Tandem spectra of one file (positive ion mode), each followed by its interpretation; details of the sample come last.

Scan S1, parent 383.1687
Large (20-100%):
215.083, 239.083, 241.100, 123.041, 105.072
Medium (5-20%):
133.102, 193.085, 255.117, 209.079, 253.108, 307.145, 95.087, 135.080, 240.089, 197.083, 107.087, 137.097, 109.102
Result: By mass alone: 133.102 C10H13+, 109.102 C8H13+, 107.087 C8H11+, 95.087 C7H11+. RT 5.1 min.

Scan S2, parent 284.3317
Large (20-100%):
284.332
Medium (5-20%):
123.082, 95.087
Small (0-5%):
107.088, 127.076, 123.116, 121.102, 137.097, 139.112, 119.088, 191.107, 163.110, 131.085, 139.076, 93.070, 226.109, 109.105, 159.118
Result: Not annotated. RT 5.1 min.

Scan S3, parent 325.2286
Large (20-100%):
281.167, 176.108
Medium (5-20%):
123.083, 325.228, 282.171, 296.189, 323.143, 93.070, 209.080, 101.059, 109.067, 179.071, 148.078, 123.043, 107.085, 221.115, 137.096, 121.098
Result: Tentative composition C21H29N2O+. This scan alone may not settle the call. Confidence 0.84. RT 5.2 min.
Assigned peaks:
  93.070 C7H9+
  123.083 C8H11O+
  148.078 C9H10NO+ loss of C12H19N
  176.108 C11H14NO+ loss of C10H15N
  281.167 C18H21N2O+ loss of C3H8
  296.189 C19H24N2O+•
  325.228 C21H29N2O+ precursor

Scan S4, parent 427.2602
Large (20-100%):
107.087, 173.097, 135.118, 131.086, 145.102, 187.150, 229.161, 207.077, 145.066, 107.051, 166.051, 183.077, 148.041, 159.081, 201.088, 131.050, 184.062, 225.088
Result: C25H35N2O4+; most likely C25H34N2O4 as [M+H]+. No structure assigned. Confidence 0.73. RT 5.4 min.
Assigned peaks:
  107.051 C7H7O+
  107.087 C8H11+
  131.050 C9H7O+
  131.086 C10H11+
  135.118 C10H15+
  145.066 C10H9O+
  145.102 C11H13+
  148.041 C8H6NO2+
  159.081 C11H11O+
  166.051 C8H8NO3+
  173.097 C12H13O+
  183.077 C8H11N2O3+
  184.062 C8H10NO4+
  187.150 C14H19+
  201.088 C8H13N2O4+
  207.077 C10H11N2O3+
  225.088 C10H13N2O4+
  229.161 C16H21O+ loss of C9H14N2O3

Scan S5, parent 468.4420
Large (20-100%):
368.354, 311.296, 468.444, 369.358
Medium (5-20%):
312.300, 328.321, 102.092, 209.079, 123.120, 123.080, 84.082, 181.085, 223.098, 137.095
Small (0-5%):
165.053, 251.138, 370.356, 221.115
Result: Tentative composition C29H58NO3+. This scan alone may not settle the call. Confidence 0.90. RT 5.6 min.
Assigned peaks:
  84.082 C5H10N+
  102.092 C5H12NO+
  123.080 C8H11O+
  311.296 C20H39O2+ loss of C9H19NO
  328.321 C20H42NO2+ loss of C9H16O
  368.354 C23H46NO2+ loss of C6H12O
  468.444 C29H58NO3+ precursor

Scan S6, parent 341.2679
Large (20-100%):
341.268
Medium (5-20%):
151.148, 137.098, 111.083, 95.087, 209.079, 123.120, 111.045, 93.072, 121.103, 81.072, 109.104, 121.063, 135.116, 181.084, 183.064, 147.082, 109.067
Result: By mass alone: 137.098 C9H13O+, 121.103 C9H13+, 109.067 C7H9O+, 95.087 C7H11+, 93.072 C7H9+. RT 5.6 min.

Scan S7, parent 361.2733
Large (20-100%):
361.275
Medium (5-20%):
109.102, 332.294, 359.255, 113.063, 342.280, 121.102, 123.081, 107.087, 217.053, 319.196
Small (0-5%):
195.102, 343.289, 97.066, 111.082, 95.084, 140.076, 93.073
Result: Tentative composition C23H37O3+. This scan alone may not settle the call. RT 5.6 min.

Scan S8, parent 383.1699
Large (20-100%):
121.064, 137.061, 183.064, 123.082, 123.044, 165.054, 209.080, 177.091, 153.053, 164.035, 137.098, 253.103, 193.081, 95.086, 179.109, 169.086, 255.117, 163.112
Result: Tentative composition C19H27O8+. This scan alone may not settle the call. RT 5.6 min.

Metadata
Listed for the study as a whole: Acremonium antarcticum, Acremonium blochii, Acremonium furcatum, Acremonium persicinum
Acquired on: impact HD
Preparation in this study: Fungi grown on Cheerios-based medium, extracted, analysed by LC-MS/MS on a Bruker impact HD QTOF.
Method: LC-MS/MS, Bruker impact HD
Medium: Cheerios-based medium
Dataset: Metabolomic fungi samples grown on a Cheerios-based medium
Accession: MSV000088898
